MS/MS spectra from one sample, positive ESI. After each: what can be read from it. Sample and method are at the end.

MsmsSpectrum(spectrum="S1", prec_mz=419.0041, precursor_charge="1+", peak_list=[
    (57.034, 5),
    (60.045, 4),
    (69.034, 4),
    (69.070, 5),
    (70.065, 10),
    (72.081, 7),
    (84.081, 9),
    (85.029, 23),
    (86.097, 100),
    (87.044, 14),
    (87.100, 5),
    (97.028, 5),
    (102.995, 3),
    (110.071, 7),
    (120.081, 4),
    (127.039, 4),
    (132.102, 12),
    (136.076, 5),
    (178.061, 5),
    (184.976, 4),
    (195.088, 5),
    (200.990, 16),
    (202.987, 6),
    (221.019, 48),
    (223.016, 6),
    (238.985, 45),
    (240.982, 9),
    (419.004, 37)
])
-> Small ions: 132.102 C6H14NO2+, 110.071 C5H8N3+, 87.044 C4H7O2+, 86.097 C5H12N+, 85.029 C4H5O2+, 84.081 C5H10N+, 72.081 C4H10N+, 70.065 C4H8N+, 69.070 C5H9+. Formula: undetermined. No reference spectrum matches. Eluted at 2.4 min.

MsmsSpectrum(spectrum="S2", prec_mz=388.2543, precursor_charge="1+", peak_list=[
    (73.065, 1),
    (87.044, 4, "C4H7O2+"),
    (89.060, 100, "C4H9O2+ from *CCOCCO"),
    (90.063, 4),
    (95.086, 1),
    (131.071, 1),
    (133.086, 60, "C6H13O3+ from *CCOCCOCCO"),
    (134.090, 4),
    (149.096, 2),
    (177.112, 12, "C8H17O4+ from *CCOCCOCCOCCO"),
    (178.116, 1),
    (186.076, 2),
    (207.138, 1),
    (221.139, 2),
    (283.175, 2),
    (327.202, 1),
    (371.228, 13, "C16H35O9+ (loss of NH3)"),
    (372.231, 2)
])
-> Likely Octaethylene glycol, OCCOCCOCCOCCOCCOCCOCCOCCO (C16H34O9, [M+NH4]+). Likely class: Organooxygen compounds. Eluted at 2.4 min.
Chance of each structure for C16H34O9 [M+NH4]+: Octaethylene glycol, OCCOCCOCCOCCOCCOCCOCCOCCO (0.89); something else (0.11)

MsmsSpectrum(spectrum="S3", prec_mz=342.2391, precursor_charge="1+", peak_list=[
    (70.065, 16, "C4H8N+"),
    (72.081, 12, "C4H10N+"),
    (82.065, 4),
    (84.081, 9, "C5H10N+"),
    (86.097, 100, "C5H12N+"),
    (87.100, 6),
    (89.060, 6),
    (116.071, 94, "C5H10NO2+"),
    (117.074, 6),
    (129.103, 6, "C6H13N2O+"),
    (133.086, 5),
    (154.123, 3),
    (163.076, 4, "C10H11O2+ (loss of C7H21N3O2)"),
    (165.075, 3),
    (172.133, 3),
    (199.181, 35, "C11H23N2O+ (loss of C6H9NO3)"),
    (200.185, 2),
    (227.176, 18, "C12H23N2O2+ (loss of C5H9NO2)"),
    (229.156, 6, "C11H21N2O3+ (loss of C6H11NO)"),
    (238.869, 3),
    (256.097, 3),
    (265.026, 3),
    (270.116, 7),
    (291.237, 4),
    (296.084, 4),
    (301.073, 7),
    (308.083, 3),
    (325.111, 8)
])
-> Tentatively Ile-Ile-Pro, CCC(C)C(N)C(=O)NC(C(=O)N1CCCC1C(=O)O)C(C)CC or a related isomer (C17H31N3O4, [M+H]+). Eluted at 2.4 min.
Chance of each structure for C17H31N3O4 [M+H]+: Ile-Ile-Pro, CCC(C)C(N)C(=O)NC(C(=O)N1CCCC1C(=O)O)C(C)CC (0.25); Ile-Leu-Pro, CCC(C)C(N)C(=O)NC(CC(C)C)C(=O)N1CCCC1C(=O)O (0.08); Leu-Ile-Pro, CCC(C)C(NC(=O)C(N)CC(C)C)C(=O)N1CCCC1C(=O)O (0.05); Leu-Leu-Pro, CC(C)CC(N)C(=O)NC(CC(C)C)C(=O)N1CCCC1C(=O)O (0.05); something else (0.57)

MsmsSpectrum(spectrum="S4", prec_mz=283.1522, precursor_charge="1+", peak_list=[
    (70.065, 2),
    (84.081, 2),
    (85.065, 1, "C5H9O+ (loss of C8H15NaO4)"),
    (86.097, 3),
    (89.060, 2, "C4H9O2+ (loss of C9H15NaO3)"),
    (91.888, 2),
    (95.049, 3, "C6H7O+ (loss of C7H17NaO4)"),
    (97.065, 2, "C6H9O+ (loss of C7H15NaO4)"),
    (99.044, 3, "C5H7O2+ (loss of C8H17NaO3)"),
    (111.081, 2, "C7H11O+ (loss of C6H13NaO4)"),
    (114.091, 2),
    (115.076, 1, "C6H11O2+ (loss of C7H13NaO3)"),
    (119.086, 1, "C9H11+ (loss of C4H13NaO5)"),
    (127.076, 2, "C7H11O2+ (loss of C6H13NaO3)"),
    (133.086, 1, "C6H13O3+ (loss of C7H11NaO2)"),
    (134.097, 2),
    (137.096, 1, "C9H13O+ (loss of C4H11NaO4)"),
    (161.096, 2, "C11H13O+ (loss of C2H11NaO4)"),
    (166.123, 1),
    (189.091, 2),
    (197.082, 2),
    (201.128, 1),
    (247.132, 1),
    (265.141, 26, "C13H22NaO4+ (loss of H2O)"),
    (266.081, 2),
    (266.145, 5),
    (269.113, 2),
    (283.152, 100, "precursor")
])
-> Tentative composition C13H24NaO5+. This spectrum alone may not be enough to confirm it. Eluted at 2.4 min.

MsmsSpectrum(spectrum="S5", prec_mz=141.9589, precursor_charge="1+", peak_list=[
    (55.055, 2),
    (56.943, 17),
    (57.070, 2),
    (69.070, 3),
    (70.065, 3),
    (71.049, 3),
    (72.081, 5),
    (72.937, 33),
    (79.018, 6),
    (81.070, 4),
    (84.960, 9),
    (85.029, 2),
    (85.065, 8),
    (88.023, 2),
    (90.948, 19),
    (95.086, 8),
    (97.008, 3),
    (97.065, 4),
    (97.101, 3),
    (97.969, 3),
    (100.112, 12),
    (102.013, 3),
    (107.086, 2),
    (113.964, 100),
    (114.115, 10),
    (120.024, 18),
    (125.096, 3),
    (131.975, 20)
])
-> Reads as inorganic or metal-containing ion. Eluted at 2.5 min.

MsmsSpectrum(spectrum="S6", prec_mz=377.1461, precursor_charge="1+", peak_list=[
    (57.034, 8, "C3H5O+"),
    (69.034, 15, "C4H5O+"),
    (70.065, 17, "C4H8N+"),
    (71.013, 4, "C3H3O2+"),
    (71.050, 8, "C4H7O+"),
    (72.081, 13, "C4H10N+"),
    (73.029, 5, "C3H5O2+"),
    (84.081, 13, "C5H10N+"),
    (86.097, 25, "C5H12N+"),
    (99.044, 9, "C5H7O2+"),
    (116.071, 11, "C5H10NO2+"),
    (120.081, 9, "C8H10N+"),
    (137.060, 5, "C8H9O2+"),
    (137.084, 5),
    (149.071, 13, "C8H9N2O+"),
    (168.048, 7),
    (169.072, 25, "C6H9N4O2+"),
    (172.087, 11, "C10H10N3+"),
    (186.124, 12, "C8H16N3O2+ (loss of C9H5NO4)"),
    (210.022, 4),
    (229.095, 6),
    (233.165, 9, "C14H21N2O+ (loss of C3N2O5)"),
    (243.088, 100, "C12H11N4O2+ from *n1c2nc(=O)[nH]c(=O)c-2nc2cc(C)c(C)cc21"),
    (244.092, 9),
    (305.807, 5),
    (358.086, 14),
    (359.088, 8),
    (377.146, 79, "precursor")
])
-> Likely Riboflavin, Cc1cc2nc3c(=O)[nH]c(=O)nc-3n(CC(O)C(O)C(O)CO)c2cc1C (C17H20N4O6, [M+H]+). Likely class: Pteridines and derivatives. Eluted at 2.4 min.
Chance of each structure for C17H20N4O6 [M+H]+: Riboflavin, Cc1cc2nc3c(=O)[nH]c(=O)nc-3n(CC(O)C(O)C(O)CO)c2cc1C (0.76); Cc1cccc2c1nc1c(=O)n(C)c(=O)nc-1n2CC(O)C(O)C(O)CO (0.07); Cc1cc2nc3[nH]c(=O)n(CC(O)C(O)C(O)CO)c(=O)c3nc2cc1C (0.05); Cc1cc2nc(-c3nnco3)c(=O)n(CC(O)C(O)C(O)CO)c2cc1C (0.04); something else (0.08)

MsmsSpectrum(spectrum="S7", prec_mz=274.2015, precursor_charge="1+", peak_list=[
    (70.065, 100, "C4H8N+"),
    (84.081, 22, "C5H10N+ (loss of C9H18O4)"),
    (86.097, 27, "C5H12N+ (loss of C9H16O4)"),
    (95.049, 19, "C6H7O+ (loss of C8H21NO3)"),
    (97.065, 20, "C6H9O+ (loss of C8H19NO3)"),
    (99.044, 18, "C5H7O2+ (loss of C9H21NO2)"),
    (101.060, 15, "C5H9O2+ (loss of C9H19NO2)"),
    (111.081, 15, "C7H11O+ (loss of C7H17NO3)"),
    (116.071, 13, "C5H10NO2+ (loss of C9H18O2)"),
    (123.081, 12, "C8H11O+ (loss of C6H17NO3)"),
    (133.065, 26, "C9H9O+ (loss of C5H19NO3)"),
    (137.060, 32, "C8H9O2+ (loss of C6H19NO2)"),
    (153.091, 15),
    (165.091, 23),
    (177.092, 14),
    (177.128, 16, "C12H17O+ (loss of C2H11NO3)"),
    (202.087, 66),
    (205.123, 18),
    (221.117, 14),
    (223.096, 15),
    (223.133, 42),
    (232.097, 13),
    (239.091, 12),
    (241.107, 17),
    (241.144, 27),
    (256.133, 44),
    (257.138, 15),
    (274.202, 17, "precursor")
])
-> Tentative composition C14H28NO4+. Eluted at 2.4 min.

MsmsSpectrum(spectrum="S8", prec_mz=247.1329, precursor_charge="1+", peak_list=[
    (83.086, 36, "C6H11+ (loss of C9H8O3)"),
    (93.070, 13, "C7H9+ (loss of C8H10O3)"),
    (94.065, 27),
    (95.049, 17, "C6H7O+ (loss of C9H12O2)"),
    (95.085, 22, "C7H11+ (loss of C8H8O3)"),
    (99.044, 26, "C5H7O2+ (loss of C10H12O)"),
    (111.081, 17, "C7H11O+ (loss of C8H8O2)"),
    (123.081, 23, "C8H11O+ (loss of C7H8O2)"),
    (124.087, 100),
    (131.086, 12, "C10H11+ (loss of C5H8O3)"),
    (133.102, 20, "C10H13+ (loss of C5H6O3)"),
    (135.081, 14, "C9H11O+ (loss of C6H8O2)"),
    (149.096, 20, "C10H13O+ (loss of C5H6O2)"),
    (153.091, 28, "C9H13O2+ (loss of C6H6O)"),
    (159.080, 20, "C11H11O+ (loss of C4H8O2)"),
    (166.123, 20),
    (167.053, 14),
    (169.086, 13, "C9H13O3+ (loss of C6H6)"),
    (175.097, 13),
    (183.102, 15, "C10H15O3+ (loss of C5H4)"),
    (193.123, 20, "C12H17O2+ (loss of C3H2O)"),
    (195.102, 15, "C11H15O3+ (loss of C4H4)"),
    (199.112, 25, "C14H15O+ (loss of CH4O2)"),
    (211.112, 14, "C15H15O+ (loss of 2 H2O)"),
    (211.133, 47),
    (213.112, 33),
    (224.927, 14),
    (247.133, 24, "precursor")
])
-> Composition C15H19O3+; not identified further. Eluted at 2.5 min.

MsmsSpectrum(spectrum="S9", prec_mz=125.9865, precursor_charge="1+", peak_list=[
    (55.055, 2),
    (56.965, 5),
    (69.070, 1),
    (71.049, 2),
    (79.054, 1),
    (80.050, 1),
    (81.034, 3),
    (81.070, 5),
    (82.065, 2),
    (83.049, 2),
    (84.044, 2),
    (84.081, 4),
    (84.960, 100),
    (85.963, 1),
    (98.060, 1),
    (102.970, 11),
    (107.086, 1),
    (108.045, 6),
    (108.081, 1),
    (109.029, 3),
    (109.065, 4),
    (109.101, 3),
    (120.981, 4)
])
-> Probably not a sample metabolite as such: calcium adduct ion, CaC3H4NO2+. Eluted at 2.4 min.

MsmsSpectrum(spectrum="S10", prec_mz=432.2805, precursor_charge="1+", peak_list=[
    (73.065, 1),
    (85.029, 2),
    (86.096, 1),
    (87.044, 6, "C4H7O2+"),
    (89.060, 100, "C4H9O2+ from *CCOCCO"),
    (90.063, 5),
    (107.070, 1),
    (127.039, 1),
    (131.071, 2),
    (133.086, 63, "C6H13O3+ from *CCOCCOCCO"),
    (134.089, 4),
    (145.050, 2),
    (177.112, 14, "C8H17O4+ from *CCOCCOCCOCCO"),
    (178.116, 1),
    (221.139, 3),
    (283.175, 1),
    (327.201, 1),
    (371.228, 1),
    (415.254, 10, "C18H39O10+ (loss of NH3)"),
    (416.258, 2)
])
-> Likely Nonaethylene glycol, OCCOCCOCCOCCOCCOCCOCCOCCOCCO (C18H38O10, [M+NH4]+). Likely class: Organooxygen compounds. Eluted at 2.5 min.
Chance of each structure for C18H38O10 [M+NH4]+: Nonaethylene glycol, OCCOCCOCCOCCOCCOCCOCCOCCOCCO (0.88); something else (0.12)

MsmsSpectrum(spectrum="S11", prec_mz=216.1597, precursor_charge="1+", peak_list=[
    (85.029, 12, "C4H5O2+ (loss of C7H17NO)"),
    (93.070, 16, "C7H9+ (loss of C4H13NO3)"),
    (95.086, 14, "C7H11+ (loss of C4H11NO3)"),
    (97.065, 14, "C6H9O+ (loss of C5H13NO2)"),
    (99.044, 19, "C5H7O2+ (loss of C6H15NO)"),
    (102.055, 22, "C4H8NO2+ (loss of C7H14O)"),
    (105.070, 9, "C8H9+ (loss of C3H13NO3)"),
    (109.101, 15, "C8H13+ (loss of C3H9NO3)"),
    (111.081, 14, "C7H11O+ (loss of C4H11NO2)"),
    (117.070, 8, "C9H9+ (loss of C2H13NO3)"),
    (121.101, 13, "C9H13+ (loss of C2H9NO3)"),
    (123.081, 27, "C8H11O+ (loss of C3H11NO2)"),
    (127.076, 12, "C7H11O2+ (loss of C4H11NO)"),
    (135.081, 15, "C9H11O+ (loss of C2H11NO2)"),
    (137.097, 17, "C9H13O+ (loss of C2H9NO2)"),
    (139.076, 13, "C8H11O2+ (loss of C3H11NO)"),
    (141.091, 10, "C8H13O2+ (loss of C3H9NO)"),
    (153.091, 25, "C9H13O2+ (loss of C2H9NO)"),
    (155.071, 15),
    (155.107, 15, "C9H15O2+ (loss of C2H7NO)"),
    (165.091, 24),
    (169.086, 10),
    (170.118, 9, "C9H16NO2+ (loss of C2H6O)"),
    (173.081, 9),
    (180.103, 7),
    (181.086, 34),
    (183.102, 100),
    (199.097, 15)
])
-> Ion C11H22NO3+, likely [M+H]+ of C11H21NO3; structure open. This scan alone may not settle the call. Eluted at 2.4 min.

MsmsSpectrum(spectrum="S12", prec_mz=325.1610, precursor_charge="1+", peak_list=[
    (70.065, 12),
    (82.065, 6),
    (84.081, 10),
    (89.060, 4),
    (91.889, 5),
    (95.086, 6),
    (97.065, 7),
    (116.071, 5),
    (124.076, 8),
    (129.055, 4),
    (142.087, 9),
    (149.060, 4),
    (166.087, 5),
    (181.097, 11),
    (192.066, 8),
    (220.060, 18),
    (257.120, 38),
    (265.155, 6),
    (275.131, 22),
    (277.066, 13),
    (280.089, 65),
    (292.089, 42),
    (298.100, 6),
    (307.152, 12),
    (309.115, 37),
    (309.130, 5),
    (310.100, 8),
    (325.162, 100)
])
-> Precursor loses H2O to 307.152. Small ions: 142.087 C7H12NO2+, 129.055 C6H9O3+, 124.076 C7H10NO+, 116.071 C5H10NO2+, 97.065 C6H9O+, 95.086 C7H11+, 89.060 C4H9O2+, 84.081 C5H10N+, 82.065 C5H8N+, 70.065 C4H8N+. Formula: undetermined. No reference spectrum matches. Eluted at 2.4 min.

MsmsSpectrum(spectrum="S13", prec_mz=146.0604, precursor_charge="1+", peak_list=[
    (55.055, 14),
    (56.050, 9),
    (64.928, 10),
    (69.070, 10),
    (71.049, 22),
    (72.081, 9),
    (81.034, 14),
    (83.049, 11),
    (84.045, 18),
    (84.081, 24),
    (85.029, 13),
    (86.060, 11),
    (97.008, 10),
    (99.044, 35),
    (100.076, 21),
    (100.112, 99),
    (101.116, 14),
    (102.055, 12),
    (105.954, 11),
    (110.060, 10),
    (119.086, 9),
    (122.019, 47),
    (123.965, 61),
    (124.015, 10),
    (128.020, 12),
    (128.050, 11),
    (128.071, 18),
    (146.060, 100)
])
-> Tentative composition C9H8NO+. Some main peaks are unassigned, so the spectrum may be mixed. Eluted at 2.5 min.

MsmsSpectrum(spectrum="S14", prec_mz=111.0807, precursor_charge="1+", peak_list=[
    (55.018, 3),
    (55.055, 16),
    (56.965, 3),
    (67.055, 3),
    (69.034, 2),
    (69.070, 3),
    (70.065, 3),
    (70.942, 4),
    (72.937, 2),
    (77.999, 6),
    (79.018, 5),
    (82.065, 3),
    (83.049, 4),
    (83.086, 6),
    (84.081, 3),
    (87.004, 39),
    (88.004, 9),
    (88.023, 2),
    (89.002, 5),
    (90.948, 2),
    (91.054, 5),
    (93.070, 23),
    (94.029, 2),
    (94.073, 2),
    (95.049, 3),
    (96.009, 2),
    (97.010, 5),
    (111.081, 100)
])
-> Composition C7H11O+; not identified further. This scan alone may not settle the call. Eluted at 2.4 min.

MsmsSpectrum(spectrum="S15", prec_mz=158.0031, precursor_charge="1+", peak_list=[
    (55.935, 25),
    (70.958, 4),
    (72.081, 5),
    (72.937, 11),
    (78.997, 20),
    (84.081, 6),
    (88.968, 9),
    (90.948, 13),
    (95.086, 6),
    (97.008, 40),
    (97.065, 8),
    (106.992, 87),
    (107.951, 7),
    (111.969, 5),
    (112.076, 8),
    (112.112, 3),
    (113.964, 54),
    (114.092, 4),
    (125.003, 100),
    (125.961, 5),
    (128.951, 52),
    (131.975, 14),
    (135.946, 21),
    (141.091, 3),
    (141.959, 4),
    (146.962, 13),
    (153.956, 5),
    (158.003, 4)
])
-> Probably not a sample metabolite as such: iron adduct ion, FeC5H10O2+. This scan alone may not settle the call. Eluted at 2.5 min.
